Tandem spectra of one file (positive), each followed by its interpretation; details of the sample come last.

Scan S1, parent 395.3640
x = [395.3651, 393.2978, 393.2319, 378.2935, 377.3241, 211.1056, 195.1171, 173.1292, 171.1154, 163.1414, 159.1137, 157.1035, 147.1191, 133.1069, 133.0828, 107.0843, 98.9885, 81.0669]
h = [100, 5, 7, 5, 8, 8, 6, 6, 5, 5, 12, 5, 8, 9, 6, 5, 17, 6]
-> Tentative composition C29H47+. A better scan would help confirm this. RT 421 s.

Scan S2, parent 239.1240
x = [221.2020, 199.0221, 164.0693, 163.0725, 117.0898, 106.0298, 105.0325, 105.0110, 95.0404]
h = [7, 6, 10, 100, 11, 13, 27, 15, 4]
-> Tentative composition C13H19O4+. A better scan would help confirm this. Much of the strong signal is not assigned to this ion. RT 422 s.

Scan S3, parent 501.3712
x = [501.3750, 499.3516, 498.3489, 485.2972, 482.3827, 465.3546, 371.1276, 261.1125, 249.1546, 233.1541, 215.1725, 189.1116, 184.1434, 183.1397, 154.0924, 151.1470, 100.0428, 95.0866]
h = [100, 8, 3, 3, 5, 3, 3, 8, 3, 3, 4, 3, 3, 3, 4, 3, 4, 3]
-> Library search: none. Formula: undetermined. Mass differences fit 2 H2O to 465.3546. Fragments with one fitting formula: 95.0866 C7H11+. RT 425 s.

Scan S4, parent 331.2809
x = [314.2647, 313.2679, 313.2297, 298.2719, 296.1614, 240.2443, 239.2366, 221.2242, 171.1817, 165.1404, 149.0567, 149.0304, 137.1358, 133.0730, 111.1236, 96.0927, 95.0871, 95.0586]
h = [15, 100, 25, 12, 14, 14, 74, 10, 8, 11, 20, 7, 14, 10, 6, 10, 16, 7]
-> Main product ions: 239.2366 C16H31O+, 221.2242 C16H29+, 95.0871 C7H11+. Tentative composition C19H39O4+. RT 429 s.

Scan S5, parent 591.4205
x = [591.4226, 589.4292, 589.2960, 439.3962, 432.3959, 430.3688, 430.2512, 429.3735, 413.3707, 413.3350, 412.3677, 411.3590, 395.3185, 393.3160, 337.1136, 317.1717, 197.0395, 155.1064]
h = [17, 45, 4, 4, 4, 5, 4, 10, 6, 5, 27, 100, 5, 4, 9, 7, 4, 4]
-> Ion C35H59O7+, likely [M+H]+ of C35H58O7; structure open. RT 432 s.
Candidates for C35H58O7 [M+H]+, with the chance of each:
- 47% CCC(CCC(C)C1CCC2C3C(=O)C=C4CC(OC5OC(CO)C(O)C(O)C5O)CCC4(C)C3CCC12C)C(C)C
- 53% none of these

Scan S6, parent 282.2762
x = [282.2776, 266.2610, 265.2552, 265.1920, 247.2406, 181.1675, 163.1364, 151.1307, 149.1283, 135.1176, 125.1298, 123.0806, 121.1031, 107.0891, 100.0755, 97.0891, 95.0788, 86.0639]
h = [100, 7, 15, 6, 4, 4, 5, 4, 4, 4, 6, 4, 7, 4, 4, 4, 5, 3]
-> The ion is C18H36NO+. A better scan would help confirm this. RT 433 s.

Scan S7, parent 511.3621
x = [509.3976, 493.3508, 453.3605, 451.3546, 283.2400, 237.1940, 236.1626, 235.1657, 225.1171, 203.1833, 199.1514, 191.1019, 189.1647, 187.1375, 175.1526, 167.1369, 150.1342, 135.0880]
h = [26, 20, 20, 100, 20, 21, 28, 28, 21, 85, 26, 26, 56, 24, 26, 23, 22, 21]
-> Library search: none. Formula: undetermined. Mass differences fit H2O to 493.3508. RT 481 s.

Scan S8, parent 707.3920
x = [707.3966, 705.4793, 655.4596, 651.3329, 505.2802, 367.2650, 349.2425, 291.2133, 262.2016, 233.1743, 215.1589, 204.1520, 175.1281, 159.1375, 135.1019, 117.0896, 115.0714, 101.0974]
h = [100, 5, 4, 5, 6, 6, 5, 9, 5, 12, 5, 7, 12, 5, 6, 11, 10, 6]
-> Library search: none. Formula: undetermined. Mass differences fit C4H8 to 651.3329. RT 499 s.

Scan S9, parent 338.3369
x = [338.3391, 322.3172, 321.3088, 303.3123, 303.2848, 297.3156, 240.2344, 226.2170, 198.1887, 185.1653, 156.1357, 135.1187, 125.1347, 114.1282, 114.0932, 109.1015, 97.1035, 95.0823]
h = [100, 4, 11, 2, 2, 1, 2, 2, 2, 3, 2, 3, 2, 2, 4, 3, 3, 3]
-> The ion is C22H44NO+. A better scan would help confirm this. RT 503 s.

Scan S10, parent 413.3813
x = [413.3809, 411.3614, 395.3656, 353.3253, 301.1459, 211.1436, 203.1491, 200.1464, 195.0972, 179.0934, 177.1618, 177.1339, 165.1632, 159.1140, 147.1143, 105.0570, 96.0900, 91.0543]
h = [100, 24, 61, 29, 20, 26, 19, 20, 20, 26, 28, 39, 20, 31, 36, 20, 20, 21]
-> Tentative composition C29H49O+. A better scan would help confirm this. Much of the strong signal is not assigned to this ion. RT 507 s.

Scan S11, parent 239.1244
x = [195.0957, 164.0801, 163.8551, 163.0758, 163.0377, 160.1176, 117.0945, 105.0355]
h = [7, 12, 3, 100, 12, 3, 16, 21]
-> Tentative composition C13H19O4+. A better scan would help confirm this. RT 523 s.
Candidates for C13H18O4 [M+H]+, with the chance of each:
- 23% 1-(2-hydroxypropoxy)propan-2-yl benzoate, CC(O)COCC(C)OC(=O)c1ccccc1
- 5% 1-(1-hydroxypropan-2-yloxy)propan-2-yl benzoate, CC(CO)OCC(C)OC(=O)c1ccccc1
- 72% none of these

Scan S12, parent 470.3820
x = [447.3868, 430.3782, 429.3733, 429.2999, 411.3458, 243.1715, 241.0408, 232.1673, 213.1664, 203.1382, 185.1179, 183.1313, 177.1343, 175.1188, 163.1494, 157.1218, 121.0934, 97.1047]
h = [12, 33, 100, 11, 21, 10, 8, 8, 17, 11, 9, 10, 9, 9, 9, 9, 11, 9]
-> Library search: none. Formula: undetermined. Fragments with one fitting formula: 163.1494 C12H19+. RT 529 s.

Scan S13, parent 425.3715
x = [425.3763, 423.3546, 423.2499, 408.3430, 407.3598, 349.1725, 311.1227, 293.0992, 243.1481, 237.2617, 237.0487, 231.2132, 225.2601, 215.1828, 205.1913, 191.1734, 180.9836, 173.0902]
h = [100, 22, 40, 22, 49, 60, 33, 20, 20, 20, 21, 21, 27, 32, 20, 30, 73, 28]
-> Tentative composition C30H49O+. A better scan would help confirm this. Much of the strong signal is not assigned to this ion. RT 541 s.

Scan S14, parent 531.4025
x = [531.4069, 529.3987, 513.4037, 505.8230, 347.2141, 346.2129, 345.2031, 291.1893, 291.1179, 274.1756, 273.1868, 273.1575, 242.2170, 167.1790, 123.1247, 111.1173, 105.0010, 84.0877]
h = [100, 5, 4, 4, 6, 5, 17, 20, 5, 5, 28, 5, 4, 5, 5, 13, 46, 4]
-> [M+H]+ of C30H58O5S; a weak lead is CCCCCCCCCCCCOC(=O)CCSCCC(=O)OCCCCCCC(O)CCCCC or something close to it. RT 546 s.
Candidates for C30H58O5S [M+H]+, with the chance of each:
- 30% Didodecyl 3,3'-sulphinylbispropionate, CCCCCCCCCCCCOC(=O)CC[S+]([O-])CCC(=O)OCCCCCCCCCCCC
- 22% CCCCCCCCCCCCOC(=O)CCSCCC(=O)OCCCCCCC(O)CCCCC
- 48% none of these

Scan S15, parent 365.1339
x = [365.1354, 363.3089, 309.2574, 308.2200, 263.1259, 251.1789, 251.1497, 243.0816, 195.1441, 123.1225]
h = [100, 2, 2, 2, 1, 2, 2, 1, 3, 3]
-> Tentative composition C20H22NaO5+. Another ion of the same compound would help confirm this. RT 568 s.

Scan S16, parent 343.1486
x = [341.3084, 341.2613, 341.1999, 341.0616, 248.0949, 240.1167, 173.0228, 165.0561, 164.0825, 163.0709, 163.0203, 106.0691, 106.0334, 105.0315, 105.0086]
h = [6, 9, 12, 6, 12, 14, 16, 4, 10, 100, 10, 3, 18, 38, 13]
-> Tentative composition C20H23O5+. A better scan would help confirm this. Much of the strong signal is not assigned to this ion. RT 591 s.

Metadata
Source given for the study: environmental samples
MS platform: maXis
Study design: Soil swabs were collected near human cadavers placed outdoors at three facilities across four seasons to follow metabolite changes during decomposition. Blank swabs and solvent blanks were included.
Material: soil swab near human cadaver
Setting: temperate forest facility
Method: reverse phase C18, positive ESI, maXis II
Treatment: cadaver decomposition
Dataset: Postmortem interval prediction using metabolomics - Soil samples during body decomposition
